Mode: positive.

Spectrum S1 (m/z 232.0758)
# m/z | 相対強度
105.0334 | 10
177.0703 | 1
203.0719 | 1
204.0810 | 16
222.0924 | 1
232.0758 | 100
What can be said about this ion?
[M+H-H2O]+ of C16H11NO2; best candidate, uncertain: 2-Cyano-3,3-diphenylacrylic acid, N#CC(C(=O)O)=C(c1ccccc1)c1ccccc1. Class: Benzene and substituted derivatives. Observed at 19.7 min.
Structure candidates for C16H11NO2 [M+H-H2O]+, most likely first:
2-Cyano-3,3-diphenylacrylic acid, N#CC(C(=O)O)=C(c1ccccc1)c1ccccc1 (50%)
other (50%)
Peak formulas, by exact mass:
105.0334 = C7H5O+ (C9H5N lost)
177.0703 = C14H9+ (C2HNO lost)
204.0810 = C15H10N+ (CO lost)
232.0758 = C16H10NO+ precursor

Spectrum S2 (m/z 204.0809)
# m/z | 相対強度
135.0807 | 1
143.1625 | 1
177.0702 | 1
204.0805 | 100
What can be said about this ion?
Best ion formula, uncertain: C15H10N+. This scan alone may not settle the call. Observed at 19.8 min.

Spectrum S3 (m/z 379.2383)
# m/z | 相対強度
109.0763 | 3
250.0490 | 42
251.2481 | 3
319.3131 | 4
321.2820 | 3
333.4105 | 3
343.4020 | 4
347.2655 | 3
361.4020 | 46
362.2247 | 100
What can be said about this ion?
Ion formula C24H31N2O2+; adduct and structure open. This scan alone may not settle the call. Much of the strong signal is not assigned to this ion. Observed at 20.1 min.

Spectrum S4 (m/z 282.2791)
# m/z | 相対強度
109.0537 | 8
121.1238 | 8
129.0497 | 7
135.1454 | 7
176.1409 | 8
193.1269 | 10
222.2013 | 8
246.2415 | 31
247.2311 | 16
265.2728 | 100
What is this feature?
Best ion formula, uncertain: C18H36NO+. Much of the strong signal is not assigned to this ion. Observed at 20.2 min.

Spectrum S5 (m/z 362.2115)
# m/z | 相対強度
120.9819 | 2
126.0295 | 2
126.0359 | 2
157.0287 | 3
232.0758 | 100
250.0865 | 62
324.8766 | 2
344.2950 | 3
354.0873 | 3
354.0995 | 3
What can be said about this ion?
Likely Octocrylene, CCCCC(CC)COC(=O)C(C#N)=C(c1ccccc1)c1ccccc1 (C24H27NO2, [M+H]+). Class: Benzene and substituted derivatives. Observed at 19.8 min.
Structure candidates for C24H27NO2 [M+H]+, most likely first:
Octocrylene, CCCCC(CC)COC(=O)C(C#N)=C(c1ccccc1)c1ccccc1 (79%)
other (21%)
Peak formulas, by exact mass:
232.0758 = C16H10NO+ from *C(=O)C(C#N)=C(c1ccccc1)c1ccccc1
250.0865 = C16H12NO2+ from *OC(=O)C(C#N)=C(c1ccccc1)c1ccccc1

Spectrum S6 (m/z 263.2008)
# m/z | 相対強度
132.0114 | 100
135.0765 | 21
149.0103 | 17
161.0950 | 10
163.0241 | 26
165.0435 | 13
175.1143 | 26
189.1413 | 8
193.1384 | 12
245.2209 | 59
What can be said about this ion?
Ion formula C17H27O2+; adduct and structure open. This scan alone may not settle the call. Much of the strong signal is not assigned to this ion. Observed at 19.7 min.

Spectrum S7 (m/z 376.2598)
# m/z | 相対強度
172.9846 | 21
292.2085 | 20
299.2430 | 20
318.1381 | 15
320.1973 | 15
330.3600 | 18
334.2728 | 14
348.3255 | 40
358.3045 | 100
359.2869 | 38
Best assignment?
Best ion formula, uncertain: C21H34N3O3+. This scan alone may not settle the call. Much of the strong signal is not assigned to this ion. Observed at 19.9 min.

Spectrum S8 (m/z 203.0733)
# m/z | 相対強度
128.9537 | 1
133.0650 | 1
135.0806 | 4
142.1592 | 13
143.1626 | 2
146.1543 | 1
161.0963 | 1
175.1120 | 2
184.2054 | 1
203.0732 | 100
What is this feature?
Unassigned. Observed at 20.0 min.

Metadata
Source: Homo sapiens
Instrument: LTQ Orbitrap Velos
Method: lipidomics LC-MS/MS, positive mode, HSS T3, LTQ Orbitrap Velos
Material: primary lung fibroblasts
Treatment: icMERS-CoV infection
Time: 0 h
Project: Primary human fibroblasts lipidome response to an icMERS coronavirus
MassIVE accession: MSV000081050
